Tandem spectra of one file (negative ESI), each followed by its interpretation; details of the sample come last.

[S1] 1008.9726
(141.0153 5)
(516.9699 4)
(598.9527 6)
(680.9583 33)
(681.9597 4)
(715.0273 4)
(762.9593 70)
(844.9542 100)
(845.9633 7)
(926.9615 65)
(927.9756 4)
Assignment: Probably not a sample metabolite as such: salt cluster ion, C22H36O26PNa8K2-. A better scan would help confirm this. Eluted at 5.4 min.

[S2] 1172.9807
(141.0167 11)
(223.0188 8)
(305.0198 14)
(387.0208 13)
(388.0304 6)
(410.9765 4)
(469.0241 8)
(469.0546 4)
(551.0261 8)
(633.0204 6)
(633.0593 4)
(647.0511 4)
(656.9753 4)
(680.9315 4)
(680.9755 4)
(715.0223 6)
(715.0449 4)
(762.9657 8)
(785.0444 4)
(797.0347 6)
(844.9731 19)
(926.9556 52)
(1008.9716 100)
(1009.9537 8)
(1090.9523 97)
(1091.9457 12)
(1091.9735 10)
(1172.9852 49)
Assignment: Probably not a sample metabolite as such: salt cluster ion, C26H42O30PNa10K2-. Eluted at 5.3 min.

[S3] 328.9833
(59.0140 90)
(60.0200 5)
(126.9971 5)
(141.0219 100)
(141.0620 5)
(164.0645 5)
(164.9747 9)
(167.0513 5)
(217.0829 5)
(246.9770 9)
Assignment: Small ions: 59.0140 C2H3O2-. Formula candidates: C9H5N4O8S- (78% of fragment height). The first would be C9H6N4O8S as [M-H]-. Eluted at 5.3 min.

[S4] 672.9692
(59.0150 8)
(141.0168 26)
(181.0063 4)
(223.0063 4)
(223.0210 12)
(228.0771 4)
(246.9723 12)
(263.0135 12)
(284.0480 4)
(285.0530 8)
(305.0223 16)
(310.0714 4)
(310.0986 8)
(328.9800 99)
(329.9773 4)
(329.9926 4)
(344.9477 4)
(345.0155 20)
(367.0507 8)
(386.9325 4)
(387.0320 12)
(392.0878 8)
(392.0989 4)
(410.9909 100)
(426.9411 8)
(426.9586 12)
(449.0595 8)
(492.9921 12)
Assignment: Probably not a sample metabolite as such: salt cluster ion, C12H20N2O19Na6K-. Eluted at 5.5 min.

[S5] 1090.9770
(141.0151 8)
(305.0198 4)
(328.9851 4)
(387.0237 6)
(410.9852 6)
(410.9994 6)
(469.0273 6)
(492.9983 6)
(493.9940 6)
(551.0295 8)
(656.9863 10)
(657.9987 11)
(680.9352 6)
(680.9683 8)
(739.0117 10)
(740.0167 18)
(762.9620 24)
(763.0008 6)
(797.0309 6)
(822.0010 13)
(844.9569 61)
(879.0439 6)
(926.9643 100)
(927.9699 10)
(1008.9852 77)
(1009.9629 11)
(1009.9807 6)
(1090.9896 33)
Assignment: Probably not a sample metabolite as such: salt cluster ion, C24H39O28PNa9K2-. Eluted at 5.3 min.

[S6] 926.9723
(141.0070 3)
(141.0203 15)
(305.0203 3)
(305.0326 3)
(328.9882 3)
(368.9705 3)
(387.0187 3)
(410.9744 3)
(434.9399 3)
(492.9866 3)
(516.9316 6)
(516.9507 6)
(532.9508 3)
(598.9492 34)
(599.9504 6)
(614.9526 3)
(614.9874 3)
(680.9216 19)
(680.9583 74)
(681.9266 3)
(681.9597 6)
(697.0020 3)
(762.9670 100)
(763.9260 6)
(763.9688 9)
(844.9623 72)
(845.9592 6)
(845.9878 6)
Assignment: Probably not a sample metabolite as such: salt cluster ion, C20H33O24PNa7K2-. Eluted at 5.4 min.

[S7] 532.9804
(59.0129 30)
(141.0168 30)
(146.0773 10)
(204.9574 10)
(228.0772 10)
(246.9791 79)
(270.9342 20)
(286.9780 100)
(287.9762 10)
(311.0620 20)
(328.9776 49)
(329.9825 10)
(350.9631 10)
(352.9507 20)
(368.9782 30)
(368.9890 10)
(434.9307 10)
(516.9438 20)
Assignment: Reads as inorganic or metal-containing ion. A better scan would help confirm this. Eluted at 5.5 min.

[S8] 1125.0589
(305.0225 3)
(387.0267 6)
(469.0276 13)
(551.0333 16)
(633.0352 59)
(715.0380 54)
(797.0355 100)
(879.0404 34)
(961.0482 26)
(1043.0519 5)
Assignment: Probably not a sample metabolite as such: salt cluster ion, C28H42O28Na13-. Eluted at 5.2 min.

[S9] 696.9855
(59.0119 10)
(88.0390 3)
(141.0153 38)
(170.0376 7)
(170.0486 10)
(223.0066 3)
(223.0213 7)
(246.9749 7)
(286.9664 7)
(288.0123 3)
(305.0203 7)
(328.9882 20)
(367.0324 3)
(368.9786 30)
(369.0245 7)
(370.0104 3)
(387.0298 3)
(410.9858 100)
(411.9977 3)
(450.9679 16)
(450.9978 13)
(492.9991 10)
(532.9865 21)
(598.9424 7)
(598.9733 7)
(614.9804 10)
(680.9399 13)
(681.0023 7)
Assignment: Reads as inorganic or metal-containing ion. A better scan would help confirm this. Eluted at 5.4 min.

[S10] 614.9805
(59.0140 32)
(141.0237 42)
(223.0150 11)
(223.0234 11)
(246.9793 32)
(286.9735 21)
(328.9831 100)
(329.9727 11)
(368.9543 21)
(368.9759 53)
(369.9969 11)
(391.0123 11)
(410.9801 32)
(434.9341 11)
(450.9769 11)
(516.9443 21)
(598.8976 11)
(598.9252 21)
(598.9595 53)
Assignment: Reads as inorganic or metal-containing ion. Eluted at 5.4 min.

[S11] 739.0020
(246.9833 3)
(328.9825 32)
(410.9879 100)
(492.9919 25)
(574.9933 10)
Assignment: Probably not a sample metabolite as such: salt cluster ion, C14H23N2O21Na8-. Eluted at 5.2 min.

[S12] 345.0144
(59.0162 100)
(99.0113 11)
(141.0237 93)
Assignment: Probably not a sample metabolite as such: salt cluster ion, C8H13O9Na4-. A better scan would help confirm this. Eluted at 5.4 min.

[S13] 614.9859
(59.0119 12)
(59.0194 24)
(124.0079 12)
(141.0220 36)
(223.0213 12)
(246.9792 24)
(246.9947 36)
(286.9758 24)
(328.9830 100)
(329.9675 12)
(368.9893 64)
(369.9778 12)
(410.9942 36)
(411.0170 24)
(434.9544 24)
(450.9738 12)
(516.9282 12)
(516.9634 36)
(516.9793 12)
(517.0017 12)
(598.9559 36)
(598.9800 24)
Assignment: Reads as inorganic or metal-containing ion. A better scan would help confirm this. Eluted at 5.4 min.

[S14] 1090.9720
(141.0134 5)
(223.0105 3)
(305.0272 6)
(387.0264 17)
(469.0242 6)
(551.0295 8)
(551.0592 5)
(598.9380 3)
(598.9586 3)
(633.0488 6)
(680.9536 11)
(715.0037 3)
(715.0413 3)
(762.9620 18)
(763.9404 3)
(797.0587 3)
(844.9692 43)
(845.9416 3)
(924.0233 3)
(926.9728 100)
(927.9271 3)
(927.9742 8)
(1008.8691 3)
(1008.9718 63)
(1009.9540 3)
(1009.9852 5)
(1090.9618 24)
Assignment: Probably not a sample metabolite as such: salt cluster ion, C24H39O28PNa9K2-. Eluted at 5.3 min.

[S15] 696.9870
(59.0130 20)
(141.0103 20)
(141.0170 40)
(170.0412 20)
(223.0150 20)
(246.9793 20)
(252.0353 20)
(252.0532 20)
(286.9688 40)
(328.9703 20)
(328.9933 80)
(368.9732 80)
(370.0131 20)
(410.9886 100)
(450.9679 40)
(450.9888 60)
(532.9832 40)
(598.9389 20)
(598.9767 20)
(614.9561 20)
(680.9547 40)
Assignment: Reads as inorganic or metal-containing ion. A better scan would help confirm this. Eluted at 5.4 min.

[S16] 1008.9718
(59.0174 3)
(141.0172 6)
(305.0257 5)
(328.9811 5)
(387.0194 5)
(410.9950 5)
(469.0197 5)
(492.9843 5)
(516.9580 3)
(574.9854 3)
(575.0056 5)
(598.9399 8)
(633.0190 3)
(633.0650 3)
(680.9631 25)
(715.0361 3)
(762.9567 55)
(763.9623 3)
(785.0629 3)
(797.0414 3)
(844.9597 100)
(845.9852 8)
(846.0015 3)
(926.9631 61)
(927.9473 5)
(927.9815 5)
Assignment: Probably not a sample metabolite as such: salt cluster ion, C22H36O26PNa8K2-. Eluted at 5.4 min.

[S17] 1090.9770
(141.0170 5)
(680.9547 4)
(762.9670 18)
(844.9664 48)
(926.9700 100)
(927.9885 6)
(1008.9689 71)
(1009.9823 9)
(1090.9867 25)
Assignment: Probably not a sample metabolite as such: salt cluster ion, C24H39O28PNa9K2-. A better scan would help confirm this. Eluted at 5.4 min.

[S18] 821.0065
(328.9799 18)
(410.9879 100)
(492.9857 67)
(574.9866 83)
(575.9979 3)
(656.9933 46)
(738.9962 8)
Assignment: Probably not a sample metabolite as such: salt cluster ion, C16H26N2O23Na9-. A better scan would help confirm this. Eluted at 5.2 min.

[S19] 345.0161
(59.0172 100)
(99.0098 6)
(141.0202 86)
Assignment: Probably not a sample metabolite as such: salt cluster ion, C8H13O9Na4-. Eluted at 5.2 min.

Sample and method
Sample origin: Homo sapiens
MS platform: ABI Sciex 6600 TripleTOF
Study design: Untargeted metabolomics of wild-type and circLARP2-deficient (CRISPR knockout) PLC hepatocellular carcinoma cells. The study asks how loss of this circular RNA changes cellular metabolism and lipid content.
Sample: strain: PLC/PRF/5 (PLC) hepatocellular carcinoma cell line; material: Cultured cells; genotype: wild type; chromatography: HILIC; ACQUITY UPLC BEH Amide (100 x 2.1mm,1.7um)
Dataset: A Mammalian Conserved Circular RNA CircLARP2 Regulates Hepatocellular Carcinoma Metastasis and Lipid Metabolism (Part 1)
